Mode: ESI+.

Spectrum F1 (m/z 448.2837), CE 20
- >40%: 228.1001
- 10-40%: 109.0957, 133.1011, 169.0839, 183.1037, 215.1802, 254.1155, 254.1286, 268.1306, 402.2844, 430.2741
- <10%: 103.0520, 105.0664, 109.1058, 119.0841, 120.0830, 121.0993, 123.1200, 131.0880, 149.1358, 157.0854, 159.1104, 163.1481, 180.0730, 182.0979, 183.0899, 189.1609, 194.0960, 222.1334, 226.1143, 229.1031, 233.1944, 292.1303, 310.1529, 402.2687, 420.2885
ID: Mass differences fit H2O to 430.2741. Fragments with one fitting formula: 163.1481 C12H19+, 133.1011 C10H13+. Observed at 127 s.

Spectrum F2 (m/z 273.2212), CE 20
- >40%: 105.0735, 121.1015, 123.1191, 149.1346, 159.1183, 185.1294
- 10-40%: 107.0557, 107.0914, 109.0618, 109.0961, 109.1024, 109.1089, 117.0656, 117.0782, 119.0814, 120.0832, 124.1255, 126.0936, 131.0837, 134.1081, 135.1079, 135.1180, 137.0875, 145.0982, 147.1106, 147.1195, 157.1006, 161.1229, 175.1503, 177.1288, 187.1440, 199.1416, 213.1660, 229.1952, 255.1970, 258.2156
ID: Fragments with one fitting formula: 157.1006 C12H13+, 121.1015 C9H13+. Observed at 127 s.

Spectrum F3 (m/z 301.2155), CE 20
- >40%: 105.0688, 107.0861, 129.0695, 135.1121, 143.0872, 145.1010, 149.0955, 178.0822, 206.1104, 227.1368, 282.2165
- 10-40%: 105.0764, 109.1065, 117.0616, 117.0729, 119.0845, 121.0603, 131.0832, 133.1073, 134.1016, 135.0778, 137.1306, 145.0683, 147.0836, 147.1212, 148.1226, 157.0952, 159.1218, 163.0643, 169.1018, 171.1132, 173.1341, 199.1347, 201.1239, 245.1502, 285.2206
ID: The ion is C20H29O2+. Much of the strong signal is not assigned to this ion. Observed at 127 s.

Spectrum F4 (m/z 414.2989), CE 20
- >40%: 194.1182 [C11H16NO2+], 368.2946 [C25H38NO+]
- 10-40%: 109.0963, 138.0542 [C7H8NO2+], 148.1119 [C10H14N+], 195.1101, 195.1227, 300.2324 [C20H30NO+], 414.3040 [precursor]
- <10%: 109.1046, 119.0891, 148.1192, 180.1808, 189.1657, 233.1951, 301.2342, 369.2877, 369.3092, 396.2912 [C26H38NO2+]
ID: Ion formula probably C26H40NO3+. This scan alone may not settle the call. (p = 0.82). Observed at 128 s.

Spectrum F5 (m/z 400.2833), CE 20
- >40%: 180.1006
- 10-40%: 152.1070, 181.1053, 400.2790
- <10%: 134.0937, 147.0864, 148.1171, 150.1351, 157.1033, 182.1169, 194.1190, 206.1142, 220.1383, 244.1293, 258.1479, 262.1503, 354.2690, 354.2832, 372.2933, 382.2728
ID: Ion formula probably C25H38NO3+. This scan alone may not settle the call. Observed at 128 s.

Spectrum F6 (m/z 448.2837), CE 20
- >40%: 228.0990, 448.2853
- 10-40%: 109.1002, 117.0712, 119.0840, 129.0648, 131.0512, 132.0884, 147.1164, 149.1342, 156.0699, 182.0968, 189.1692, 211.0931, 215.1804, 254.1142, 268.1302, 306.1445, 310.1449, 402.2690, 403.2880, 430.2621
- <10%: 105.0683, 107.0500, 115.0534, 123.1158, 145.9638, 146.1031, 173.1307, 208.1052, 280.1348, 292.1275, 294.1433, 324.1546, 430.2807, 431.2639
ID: Fragments with one fitting formula: 147.1164 C11H15+, 115.0534 C9H7+, 107.0500 C7H7O+. Observed at 128 s.

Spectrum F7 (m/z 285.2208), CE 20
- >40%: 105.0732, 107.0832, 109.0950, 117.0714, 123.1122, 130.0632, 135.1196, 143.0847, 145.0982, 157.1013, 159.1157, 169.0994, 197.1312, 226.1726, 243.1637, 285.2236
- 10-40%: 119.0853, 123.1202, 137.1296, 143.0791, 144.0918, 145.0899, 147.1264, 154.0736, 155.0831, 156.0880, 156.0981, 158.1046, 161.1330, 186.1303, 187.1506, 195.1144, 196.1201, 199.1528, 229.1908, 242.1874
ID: Ion formula probably C20H29O+. Much of the strong signal is not assigned to this ion. Observed at 128 s.

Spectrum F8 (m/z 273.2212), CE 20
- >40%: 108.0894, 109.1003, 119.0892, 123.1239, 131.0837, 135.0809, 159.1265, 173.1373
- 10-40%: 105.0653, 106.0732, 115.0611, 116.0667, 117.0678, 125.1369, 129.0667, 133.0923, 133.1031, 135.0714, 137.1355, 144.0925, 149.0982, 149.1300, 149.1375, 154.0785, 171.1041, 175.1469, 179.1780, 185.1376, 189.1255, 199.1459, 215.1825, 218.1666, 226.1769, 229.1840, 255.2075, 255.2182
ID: Ion formula probably C19H29O+. Much of the strong signal is not assigned to this ion. Observed at 128 s.

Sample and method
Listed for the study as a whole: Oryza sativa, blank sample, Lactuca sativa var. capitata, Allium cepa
Instrument: Waters Xevo G2 Q-Tof
This injection: tissue: spike inflorescence; organism: Zingiber mioga
Study: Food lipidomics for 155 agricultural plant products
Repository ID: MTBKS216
